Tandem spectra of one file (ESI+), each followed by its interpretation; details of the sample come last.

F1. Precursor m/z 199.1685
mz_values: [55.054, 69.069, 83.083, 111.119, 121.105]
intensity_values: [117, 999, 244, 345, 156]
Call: Composition C12H23O2+; not identified further. A better scan would help confirm this. Confidence 0.98. tR 1506 s.
Peak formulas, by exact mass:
  m/z 69.069 C5H9+
  m/z 55.054 C4H7+
Possible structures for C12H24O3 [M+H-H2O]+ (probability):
  CC(C)C(=O)OCC(C)(C)C(O)C(C)C: 0.15
  none of these: 0.85

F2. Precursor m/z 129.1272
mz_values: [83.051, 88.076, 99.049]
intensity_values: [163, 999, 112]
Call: Ion formula probably C8H17O+. Much of the strong signal is not assigned to this ion. tR 1499 s.

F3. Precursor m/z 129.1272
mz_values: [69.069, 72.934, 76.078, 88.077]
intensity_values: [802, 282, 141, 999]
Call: Likely formula C8H16O ([M+H]+, ion C8H17O+). Much of the strong signal is not assigned to this ion. tR 1514 s.

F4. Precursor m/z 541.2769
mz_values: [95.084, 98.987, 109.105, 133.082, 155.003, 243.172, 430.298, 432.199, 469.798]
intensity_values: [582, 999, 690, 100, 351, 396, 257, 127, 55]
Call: Ion formula probably C24H46O11P+. Another ion of the same compound would help confirm this. Much of the strong signal is not assigned to this ion. tR 1504 s.

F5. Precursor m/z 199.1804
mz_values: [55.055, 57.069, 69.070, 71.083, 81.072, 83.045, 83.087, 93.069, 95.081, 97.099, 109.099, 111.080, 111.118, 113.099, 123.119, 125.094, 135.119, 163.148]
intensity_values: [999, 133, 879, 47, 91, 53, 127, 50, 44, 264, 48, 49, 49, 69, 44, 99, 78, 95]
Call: Ion formula probably C11H23N2O+. Confidence 0.66. tR 1490 s.
Peak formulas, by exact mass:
  m/z 111.118 C8H15+ (C3H8N2O lost)
  m/z 111.080 C7H11O+ (C4H12N2 lost)
  m/z 93.069 C7H9+
  m/z 69.070 C5H9+
  m/z 57.069 C4H9+
  m/z 55.055 C4H7+

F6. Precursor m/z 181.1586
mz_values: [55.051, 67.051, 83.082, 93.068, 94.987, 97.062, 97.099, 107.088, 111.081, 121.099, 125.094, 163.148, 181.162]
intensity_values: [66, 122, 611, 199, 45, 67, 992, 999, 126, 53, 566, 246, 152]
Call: Composition C12H21O+; not identified further. Much of the strong signal is not assigned to this ion. tR 1483 s.

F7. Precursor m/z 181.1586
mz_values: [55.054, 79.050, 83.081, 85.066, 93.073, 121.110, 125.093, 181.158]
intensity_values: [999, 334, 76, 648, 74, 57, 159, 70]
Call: Likely formula C12H20O ([M+H]+, ion C12H21O+). Confidence 0.76. tR 1495 s.
Peak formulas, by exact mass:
  m/z 181.158 C12H21O+ precursor
  m/z 85.066 C5H9O+ (C7H12 lost)
  m/z 55.054 C4H7+

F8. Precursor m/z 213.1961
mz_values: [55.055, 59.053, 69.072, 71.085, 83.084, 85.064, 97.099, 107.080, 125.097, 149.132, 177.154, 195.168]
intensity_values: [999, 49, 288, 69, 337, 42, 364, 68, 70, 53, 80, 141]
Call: Likely formula C12H24N2O ([M+H]+, ion C12H25N2O+). Confidence 0.80. tR 1532 s.
Peak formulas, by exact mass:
  m/z 149.132 C11H17+ (CH8N2O lost)
  m/z 125.097 C8H13O+ (C4H12N2 lost)
  m/z 97.099 C7H13+
  m/z 85.064 C5H9O+
  m/z 83.084 C6H11+
  m/z 71.085 C5H11+
  m/z 69.072 C5H9+
  m/z 55.055 C4H7+

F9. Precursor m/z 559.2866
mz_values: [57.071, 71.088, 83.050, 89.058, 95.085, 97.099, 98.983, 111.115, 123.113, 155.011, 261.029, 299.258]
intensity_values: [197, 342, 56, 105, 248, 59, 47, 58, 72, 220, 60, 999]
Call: Likely formula C24H47O12P ([M+H]+, ion C24H48O12P+). A better scan would help confirm this. Confidence 0.92. tR 1504 s.
Peak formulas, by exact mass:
  m/z 299.258 C18H35O3+
  m/z 261.029 C13H10O4P+
  m/z 111.115 C8H15+
  m/z 98.983 H4O4P+
  m/z 95.085 C7H11+
  m/z 89.058 C4H9O2+
  m/z 83.050 C5H7O+
  m/z 57.071 C4H9+

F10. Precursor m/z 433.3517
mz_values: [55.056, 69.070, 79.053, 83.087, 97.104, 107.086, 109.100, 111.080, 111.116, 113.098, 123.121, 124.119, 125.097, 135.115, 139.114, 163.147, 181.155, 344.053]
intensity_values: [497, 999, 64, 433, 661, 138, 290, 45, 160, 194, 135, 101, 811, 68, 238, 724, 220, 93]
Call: By mass alone: 111.116 C8H15+, 83.087 C6H11+, 69.070 C5H9+. Candidate ion formulas, none certain: C24H49O6+ 0.46. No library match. tR 1482 s.

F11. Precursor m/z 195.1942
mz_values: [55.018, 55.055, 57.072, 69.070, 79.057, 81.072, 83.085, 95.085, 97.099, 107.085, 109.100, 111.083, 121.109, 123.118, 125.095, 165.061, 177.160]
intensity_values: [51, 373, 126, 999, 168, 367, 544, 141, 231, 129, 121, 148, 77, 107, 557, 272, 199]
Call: Formula: undetermined. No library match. tR 1535 s.

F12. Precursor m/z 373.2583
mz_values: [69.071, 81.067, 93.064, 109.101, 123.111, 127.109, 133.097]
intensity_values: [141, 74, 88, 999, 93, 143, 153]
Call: Ion formula probably C20H37O6+. Confidence 0.54. tR 1480 s.
Peak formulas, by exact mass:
  m/z 109.101 C8H13+
  m/z 69.071 C5H9+
Possible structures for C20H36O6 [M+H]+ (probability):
  4,7-di(butanoyloxy)octyl butanoate, CCCC(=O)OCCCC(CCC(C)OC(=O)CCC)OC(=O)CCC: 0.41
  none of these: 0.59

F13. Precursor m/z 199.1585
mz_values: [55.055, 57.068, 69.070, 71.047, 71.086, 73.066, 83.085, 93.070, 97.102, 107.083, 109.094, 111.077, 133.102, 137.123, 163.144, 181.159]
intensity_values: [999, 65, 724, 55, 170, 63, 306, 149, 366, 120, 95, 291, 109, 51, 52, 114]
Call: Formula: undetermined. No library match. tR 1490 s.

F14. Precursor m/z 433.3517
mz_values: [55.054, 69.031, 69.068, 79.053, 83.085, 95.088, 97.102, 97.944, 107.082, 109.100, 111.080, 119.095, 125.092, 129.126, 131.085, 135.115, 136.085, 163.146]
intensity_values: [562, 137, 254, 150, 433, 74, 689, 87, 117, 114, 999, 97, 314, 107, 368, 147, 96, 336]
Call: By mass alone: 97.102 C7H13+, 83.085 C6H11+, 69.068 C5H9+, 55.054 C4H7+. Formula: undetermined. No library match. tR 1494 s.

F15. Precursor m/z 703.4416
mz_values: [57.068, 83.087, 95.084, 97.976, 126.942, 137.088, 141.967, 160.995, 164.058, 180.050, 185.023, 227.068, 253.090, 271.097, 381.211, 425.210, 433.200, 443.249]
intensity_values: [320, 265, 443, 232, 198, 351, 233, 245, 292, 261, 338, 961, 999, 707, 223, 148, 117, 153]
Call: By mass alone: 83.087 C6H11+, 57.068 C4H9+. Formula: undetermined. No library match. tR 1479 s.

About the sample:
Sample origin: Streptomyces sp.
Acquired on: 6530A Q-TOF LC/MS
Preparation in this study: Bacterial extracts at 300 ng/uL, 2 uL injection, reverse phase C18 LC, positive electrospray ionization on an Agilent 6530A Q-TOF.
Dataset: Mexican Actinobacterial Isolates
Accession: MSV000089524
